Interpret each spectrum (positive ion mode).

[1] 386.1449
1) 369.120  72 <C17H21O9+ loss of NH3>
2) 368.135  26 <C17H22NO8+ loss of H2O>
3) 351.146  26
4) 351.110  100
5) 351.071  18
6) 333.135  32
7) 333.099  64
8) 323.115  38
9) 315.124  19
10) 315.088  18 <C17H15O6+ loss of H9NO3>
11) 305.104  58
12) 287.129  24
13) 287.093  35
14) 277.109  19
15) 259.097  22 <C15H15O4+>
16) 243.102  16 <C15H15O3+>
17) 241.087  16 <C15H13O3+>
18) 217.086  15 <C13H13O3+>
19) 215.107  17 <C14H15O2+>
20) 129.055  17 <C6H9O3+>
21) 127.039  18 <C6H7O3+>
22) 111.044  36 <C6H7O2+>
23) 101.060  23 <C5H9O2+>
24) 99.044  41 <C5H7O2+>
25) 97.028  22 <C5H5O2+>
26) 87.044  27 <C4H7O2+>
27) 85.029  45 <C4H5O2+>
28) 83.049  23 <C5H7O+>
Call: Ion formula C17H24NO9+; adduct and structure open. tR 125 s.

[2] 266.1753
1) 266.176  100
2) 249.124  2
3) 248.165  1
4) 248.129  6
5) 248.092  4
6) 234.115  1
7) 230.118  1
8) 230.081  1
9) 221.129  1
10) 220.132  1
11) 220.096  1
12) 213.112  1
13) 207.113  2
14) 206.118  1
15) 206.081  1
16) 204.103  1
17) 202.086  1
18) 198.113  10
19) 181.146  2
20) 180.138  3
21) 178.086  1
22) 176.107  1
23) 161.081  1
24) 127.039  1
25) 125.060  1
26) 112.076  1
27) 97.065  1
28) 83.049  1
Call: Tentative composition C15H24NO3+. tR 143 s.

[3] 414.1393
1) 414.141  17 <C18H24NO10+ precursor>
2) 397.112  69 <C18H21O10+ loss of NH3>
3) 396.129  19 <C18H22NO9+ loss of H2O>
4) 379.141  23
5) 379.101  100
6) 378.120  12 <C18H20NO8+ loss of 2 H2O>
7) 361.129  32
8) 361.093  50 <C18H17O8+ loss of 2 H2O + NH3>
9) 351.110  40
10) 343.120  23
11) 343.083  14
12) 333.135  25
13) 333.098  50 <C17H17O7+ loss of CH7NO3>
14) 315.123  30
15) 315.087  27 <C17H15O6+ loss of CH9NO4>
16) 305.103  22 <C16H17O6+>
17) 297.112  13
18) 287.128  13 <C17H19O4+>
19) 287.092  21 <C16H15O5+>
20) 271.097  15 <C16H15O4+>
21) 259.097  13 <C15H15O4+>
22) 255.102  13 <C16H15O3+>
23) 245.081  15 <C14H13O4+>
24) 243.101  18 <C15H15O3+>
25) 241.087  13 <C15H13O3+>
26) 111.044  15 <C6H7O2+>
27) 99.044  16 <C5H7O2+>
28) 97.028  15 <C5H5O2+>
Call: Ion C18H24NO10+, likely [M+NH4]+ of C18H20O10; structure open. tR 124 s.

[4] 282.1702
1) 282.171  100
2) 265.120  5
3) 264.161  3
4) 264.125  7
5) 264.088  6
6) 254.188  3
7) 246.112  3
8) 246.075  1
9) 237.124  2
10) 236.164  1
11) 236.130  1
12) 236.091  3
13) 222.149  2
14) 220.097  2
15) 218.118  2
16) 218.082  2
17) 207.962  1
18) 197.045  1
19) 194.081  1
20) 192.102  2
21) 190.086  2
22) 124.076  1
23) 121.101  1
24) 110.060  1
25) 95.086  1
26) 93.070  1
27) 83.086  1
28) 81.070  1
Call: Ion C15H24NO4+, likely [M+H]+ of C15H23NO4; structure open. tR 137 s.

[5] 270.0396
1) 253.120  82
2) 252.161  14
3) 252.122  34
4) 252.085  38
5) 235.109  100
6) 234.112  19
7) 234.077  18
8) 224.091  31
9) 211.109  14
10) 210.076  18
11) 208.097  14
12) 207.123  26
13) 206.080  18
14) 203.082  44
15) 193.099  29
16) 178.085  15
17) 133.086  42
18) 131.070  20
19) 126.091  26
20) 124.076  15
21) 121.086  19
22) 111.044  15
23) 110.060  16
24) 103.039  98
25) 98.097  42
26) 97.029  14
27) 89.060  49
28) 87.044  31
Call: Small ions: 133.086 C6H13O3+, 131.070 C6H11O3+, 111.044 C6H7O2+, 103.039 C4H7O3+, 97.029 C5H5O2+, 89.060 C4H9O2+, 87.044 C4H7O2+. Formula: undetermined. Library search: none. tR 126 s.

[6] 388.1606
1) 371.135  38 <C17H23O9+ loss of NH3>
2) 371.098  44
3) 353.124  97 <C17H21O8+ loss of H2O + NH3>
4) 353.087  100
5) 335.113  93 <C17H19O7+ loss of 2 H2O + NH3>
6) 335.076  56
7) 325.129  26 <C16H21O7+ loss of CH5NO2>
8) 325.092  48 <C15H17O8+ loss of C2H9NO>
9) 317.103  50 <C17H17O6+ loss of H9NO3>
10) 307.118  50 <C16H19O6+ loss of CH7NO3>
11) 307.082  65 <C15H15O7+ loss of C2H11NO2>
12) 293.102  18 <C15H17O6+ loss of C2H9NO3>
13) 289.107  54 <C16H17O5+ loss of CH9NO4>
14) 289.072  29 <C15H13O6+ loss of C2H13NO3>
15) 279.087  27 <C14H15O6+>
16) 275.092  18 <C15H15O5+>
17) 271.097  31 <C16H15O4+>
18) 261.112  31 <C15H17O4+>
19) 261.076  27 <C14H13O5+>
20) 247.097  23 <C14H15O4+>
21) 245.118  19 <C15H17O3+>
22) 245.081  21 <C14H13O4+>
23) 243.102  26 <C15H15O3+>
24) 233.081  23
25) 229.087  19 <C14H13O3+>
26) 227.107  19 <C15H15O2+>
27) 217.086  25
28) 215.070  18
Call: Ion C17H26NO9+, likely [M+NH4]+ of C17H22O9; structure open. tR 132 s.

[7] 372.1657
1) 355.140  49 <C17H23O8+ loss of NH3>
2) 355.105  73
3) 354.120  43
4) 337.130  90 <C17H21O7+ loss of H2O + NH3>
5) 337.093  100
6) 336.109  33
7) 319.118  84 <C17H19O6+ loss of 2 H2O + NH3>
8) 319.082  55
9) 309.098  41 <C15H17O7+ loss of C2H9NO>
10) 301.107  38 <C17H17O5+ loss of H9NO3>
11) 291.123  39 <C16H19O5+ loss of CH7NO3>
12) 291.087  52 <C15H15O6+ loss of C2H11NO2>
13) 273.112  49 <C16H17O4+ loss of CH9NO4>
14) 273.076  30 <C15H13O5+ loss of C2H13NO3>
15) 245.118  25 <C15H17O3+>
16) 245.081  33 <C14H13O4+>
17) 201.091  26 <C13H13O2+>
18) 177.076  39 <C7H13O5+>
19) 159.065  34 <C7H11O4+>
20) 145.050  35 <C6H9O4+>
21) 141.055  36 <C7H9O3+>
22) 127.039  39 <C6H7O3+>
23) 111.044  37 <C6H7O2+>
24) 101.060  37 <C5H9O2+>
25) 99.044  44 <C5H7O2+>
26) 97.029  54 <C5H5O2+>
27) 87.044  82 <C4H7O2+>
28) 85.029  40 <C4H5O2+>
Call: Ion C17H26NO8+, likely [M+NH4]+ of C17H22O8; structure open. tR 140 s.

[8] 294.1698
1) 294.171  100 <C16H24NO4+ precursor>
2) 277.118  3
3) 276.162  1
4) 276.124  7
5) 276.088  3
6) 258.113  2
7) 249.124  1
8) 248.164  1 <C15H22NO2+ loss of CH2O2>
9) 248.127  1
10) 248.093  1
11) 241.107  1
12) 234.149  4 <C14H20NO2+ loss of C2H4O2>
13) 234.113  1 <C13H16NO3+ loss of C3H8O>
14) 232.097  1 <C13H14NO3+ loss of C3H10O>
15) 230.119  2 <C14H16NO2+ loss of C2H8O2>
16) 216.102  1 <C13H14NO2+ loss of C3H10O2>
17) 204.102  1 <C12H14NO2+ loss of C4H10O2>
18) 167.071  1 <C9H11O3+>
19) 125.060  1 <C7H9O2+>
20) 113.060  2 <C6H9O2+>
21) 111.044  1 <C6H7O2+>
22) 109.065  1 <C7H9O+>
23) 101.060  3 <C5H9O2+>
24) 99.044  1 <C5H7O2+>
25) 97.028  1 <C5H5O2+>
26) 95.049  1 <C6H7O+>
27) 87.044  1 <C4H7O2+>
28) 83.049  2 <C5H7O+>
Call: Tentative composition C16H24NO4+. tR 117 s.

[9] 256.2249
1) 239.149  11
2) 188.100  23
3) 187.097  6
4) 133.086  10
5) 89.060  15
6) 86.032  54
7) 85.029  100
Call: Formula: undetermined. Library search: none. tR 145 s.

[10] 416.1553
1) 399.133  42
2) 381.120  100
3) 381.081  27
4) 363.146  25
5) 363.109  75 <C18H19O8+ loss of 2 H2O + NH3>
6) 353.125  30
7) 353.088  24 <C16H17O9+ loss of C2H9NO>
8) 345.135  24
9) 345.098  42 <C18H17O7+ loss of H9NO3>
10) 335.114  65 <C17H19O7+ loss of CH7NO3>
11) 335.077  26 <C16H15O8+ loss of C2H11NO2>
12) 317.140  19
13) 317.103  54 <C17H17O6+ loss of CH9NO4>
14) 299.129  16
15) 299.093  26 <C17H15O5+>
16) 289.108  34 <C16H17O5+>
17) 273.113  21 <C16H17O4+>
18) 271.098  32 <C16H15O4+>
19) 243.102  19 <C15H15O3+>
20) 229.087  18
21) 227.106  18 <C15H15O2+>
22) 201.091  19 <C13H13O2+>
23) 159.066  26 <C7H11O4+>
24) 141.055  27 <C7H9O3+>
25) 127.039  22 <C6H7O3+>
26) 111.044  23 <C6H7O2+>
27) 99.044  21 <C5H7O2+>
28) 97.029  18 <C5H5O2+>
Call: Ion C18H26NO10+, likely [M+NH4]+ of C18H22O10; structure open. tR 142 s.

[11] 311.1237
1) 311.126  100 <C14H19N2O6+ precursor>
2) 294.139  15
3) 294.100  25
4) 293.151  43
5) 293.115  63
6) 276.120  10
7) 276.088  11
8) 275.135  13
9) 275.103  12 <C14H15N2O4+ loss of 2 H2O>
10) 266.102  12
11) 265.119  24 <C13H17N2O4+ loss of CH2O2>
12) 263.141  9
13) 251.104  12
14) 249.124  11 <C13H17N2O3+ loss of CH2O3>
15) 248.091  16 <C13H14NO4+ loss of CH5NO2>
16) 247.108  11 <C13H15N2O3+ loss of CH2O2 + H2O>
17) 222.113  8 <C12H16NO3+ loss of C2H3NO3>
18) 220.097  9 <C12H14NO3+ loss of C2H5NO3>
19) 207.115  8
20) 204.103  8 <C12H14NO2+>
21) 177.091  9 <C11H13O2+>
22) 159.081  8 <C11H11O+>
23) 147.081  8 <C10H11O+>
24) 138.055  9 <C7H8NO2+>
25) 136.076  10 <C8H10NO+>
26) 124.076  12 <C7H10NO+>
27) 110.060  10 <C6H8NO+>
28) 109.065  8 <C7H9O+>
Call: Ion C14H19N2O6+, likely [M+H]+ of C14H18N2O6; structure open. tR 128 s.

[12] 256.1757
1) 239.149  8 <C10H23O6+ loss of NH3>
2) 188.100  24
3) 187.097  6
4) 133.086  7 <C6H13O3+>
5) 89.060  11 <C4H9O2+>
6) 86.032  54
7) 85.029  100 <C4H5O2+>
Call: Tentatively pentaethylene glycol, OCCOCCOCCOCCOCCO (C10H22O6, [M+NH4]+). Another ion of the same compound would help confirm this. tR 144 s.

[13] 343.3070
1) 343.307  100 <C18H39N4O2+ precursor>
2) 326.125  3
3) 325.297  2
4) 325.140  2
5) 308.115  3
6) 227.175  8 <C12H23N2O2+>
7) 209.165  19
8) 100.112  50 <C6H14N+>
9) 83.086  2 <C6H11+>
Call: Tentatively N,N'-bis(6-aminohexyl)hexanediamide, NCCCCCCNC(=O)CCCCC(=O)NCCCCCCN (C18H38N4O2, [M+H]+). tR 124 s.
Ranked candidates for C18H38N4O2 [M+H]+: N,N'-bis(6-aminohexyl)hexanediamide, NCCCCCCNC(=O)CCCCC(=O)NCCCCCCN, p=0.56; something else, p=0.44

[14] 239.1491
1) 221.131  5
2) 221.094  3
3) 193.099  3
4) 177.113  4 <C8H17O4+ from *CCOCCOCCOCCO>
5) 151.097  3
6) 133.086  43 <C6H13O3+ from *CCOCCOCCO>
7) 89.060  100 <C4H9O2+ from *CCOCCO>
Call: Likely pentaethylene glycol, OCCOCCOCCOCCOCCO (C10H22O6, [M+H]+). Likely class: Organooxygen compounds. tR 126 s.
Ranked candidates for C10H22O6 [M+H]+: pentaethylene glycol, OCCOCCOCCOCCOCCO, p=0.82; something else, p=0.18

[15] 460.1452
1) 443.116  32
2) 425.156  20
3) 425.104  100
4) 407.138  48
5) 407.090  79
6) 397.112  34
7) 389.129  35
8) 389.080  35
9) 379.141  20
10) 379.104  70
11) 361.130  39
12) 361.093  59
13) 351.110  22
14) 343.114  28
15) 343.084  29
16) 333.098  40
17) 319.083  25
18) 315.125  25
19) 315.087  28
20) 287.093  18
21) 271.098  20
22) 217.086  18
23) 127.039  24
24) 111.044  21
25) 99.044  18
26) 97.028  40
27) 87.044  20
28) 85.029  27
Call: Ion formula C19H26NO12+; adduct and structure open. A better scan would help confirm this. tR 130 s.

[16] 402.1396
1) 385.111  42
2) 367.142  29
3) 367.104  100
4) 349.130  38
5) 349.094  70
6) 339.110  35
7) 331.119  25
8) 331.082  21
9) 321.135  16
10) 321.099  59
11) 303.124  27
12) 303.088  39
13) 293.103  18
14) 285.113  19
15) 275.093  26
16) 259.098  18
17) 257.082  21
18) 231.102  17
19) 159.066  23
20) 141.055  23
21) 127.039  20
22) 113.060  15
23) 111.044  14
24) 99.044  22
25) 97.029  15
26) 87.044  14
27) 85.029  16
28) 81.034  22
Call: Ion C17H24NO10+, likely [M+NH4]+ of C17H20O10; structure open. tR 127 s.

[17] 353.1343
1) 353.134  100 <C16H21N2O7+ precursor>
2) 336.151  16
3) 336.111  27
4) 335.973  15
5) 335.161  16
6) 335.124  79 <C16H19N2O6+ loss of H2O>
7) 335.085  8
8) 318.099  15 <C16H16NO6+ loss of H2O + NH3>
9) 317.111  22
10) 308.115  8
11) 307.128  22
12) 293.113  12 <C14H17N2O5+ loss of C2H4O2>
13) 292.119  7 <C15H18NO5+ loss of CH3NO2>
14) 291.134  12 <C15H19N2O4+ loss of CH2O3>
15) 290.101  11
16) 289.116  18 <C12H19NO7+•>
17) 275.103  13 <C14H15N2O4+ loss of C2H6O3>
18) 271.099  8
19) 246.113  10 <C14H16NO3+>
20) 201.091  7 <C13H13O2+>
21) 164.071  11 <C9H10NO2+>
22) 157.101  8 <C12H13+>
23) 152.071  7 <C8H10NO2+>
24) 138.055  8 <C7H8NO2+>
25) 111.044  7 <C6H7O2+>
26) 110.060  7 <C6H8NO+>
27) 95.049  7 <C6H7O+>
28) 85.029  7 <C4H5O2+>
Call: Tentative composition C16H21N2O7+. tR 131 s.

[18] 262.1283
1) 227.091  12 <C11H15O5+ loss of H2O + NH3>
2) 226.107  7 <C11H16NO4+ loss of 2 H2O>
3) 220.118  36 <C9H18NO5+ loss of C2H2O>
4) 209.081  7 <C11H13O4+ loss of 2 H2O + NH3>
5) 186.076  10 <C8H12NO4+ loss of C3H8O2>
6) 184.097  12 <C9H14NO3+ loss of C2H6O3>
7) 181.086  7 <C10H13O3+ loss of CH7NO3>
8) 172.097  11 <C8H14NO3+ loss of C3H6O3>
9) 170.081  11 <C8H12NO3+ loss of C3H8O3>
10) 168.066  53 <C8H10NO3+ loss of C3H10O3>
11) 167.070  9 <C9H11O3+ loss of C2H9NO3>
12) 157.086  9 <C8H13O3+>
13) 153.055  10 <C8H9O3+>
14) 152.071  21 <C8H10NO2+>
15) 150.055  12 <C8H8NO2+>
16) 144.066  8
17) 142.086  6
18) 142.050  19
19) 130.086  9
20) 126.091  9
21) 126.055  100
22) 125.060  9 <C7H9O2+>
23) 124.076  8
24) 123.080  8 <C8H11O+>
25) 102.055  10
26) 98.060  10
27) 97.065  9 <C6H9O+>
28) 82.065  8
Call: Tentative composition C11H20NO6+. A better scan would help confirm this. tR 127 s.

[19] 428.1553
1) 428.152  27 <C19H26NO10+ precursor>
2) 411.133  63
3) 410.154  16
4) 410.110  20
5) 393.121  100
6) 393.081  25
7) 375.146  26
8) 375.108  64 <C19H19O8+ loss of 2 H2O + NH3>
9) 365.125  36 <C18H21O8+ loss of CH5NO2>
10) 365.084  21
11) 357.134  18
12) 357.097  32 <C19H17O7+ loss of H9NO3>
13) 347.114  66 <C18H19O7+ loss of CH7NO3>
14) 347.076  23 <C17H15O8+ loss of C2H11NO2>
15) 329.139  17
16) 329.103  45 <C18H17O6+ loss of CH9NO4>
17) 319.119  17 <C17H19O6+>
18) 311.092  22 <C18H15O5+>
19) 301.108  32 <C17H17O5+>
20) 287.092  15 <C16H15O5+>
21) 285.113  18 <C17H17O4+>
22) 283.097  20 <C17H15O4+>
23) 273.113  15 <C16H17O4+>
24) 257.118  17 <C16H17O3+>
25) 227.106  15 <C15H15O2+>
26) 125.060  15 <C7H9O2+>
27) 111.044  16 <C6H7O2+>
28) 99.044  19 <C5H7O2+>
Call: Ion C19H26NO10+, likely [M+NH4]+ of C19H22O10; structure open. tR 134 s.

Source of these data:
Source given for the study: environmental samples
Acquired on: Q Exactive
Study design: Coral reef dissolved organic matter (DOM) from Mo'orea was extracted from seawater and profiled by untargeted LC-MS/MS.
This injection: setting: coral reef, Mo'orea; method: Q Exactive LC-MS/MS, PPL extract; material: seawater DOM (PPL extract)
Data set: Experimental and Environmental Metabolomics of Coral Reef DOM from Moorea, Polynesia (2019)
